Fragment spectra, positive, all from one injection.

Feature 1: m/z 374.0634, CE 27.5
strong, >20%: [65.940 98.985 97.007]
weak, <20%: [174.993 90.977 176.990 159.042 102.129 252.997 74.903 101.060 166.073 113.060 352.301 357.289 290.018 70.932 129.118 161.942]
Likely inorganic or metal-containing ion. A better scan would help confirm this. (p = 0.78). Eluted at 7.2 min.

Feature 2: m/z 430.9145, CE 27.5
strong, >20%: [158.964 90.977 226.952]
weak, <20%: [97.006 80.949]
Probably not a sample metabolite as such: salt cluster ion, C6H6O12Na7+. (p = 0.84). Eluted at 7.2 min.

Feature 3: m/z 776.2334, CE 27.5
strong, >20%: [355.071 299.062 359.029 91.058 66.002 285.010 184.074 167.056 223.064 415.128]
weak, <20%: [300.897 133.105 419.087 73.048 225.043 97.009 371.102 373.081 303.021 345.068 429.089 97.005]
Likely siloxane background ion. (p = 0.95). Eluted at 7.2 min.

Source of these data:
Organism or sample type: Homo sapiens
MS platform: Thermo Q Exactive Orbitrap
Time: day 0
Strain: TERT-hWA
Extract: ACN phase
Material: Adipocyte spheroids
Method: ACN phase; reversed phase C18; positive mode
Treatment: adipogenic differentiation cocktail
Dataset: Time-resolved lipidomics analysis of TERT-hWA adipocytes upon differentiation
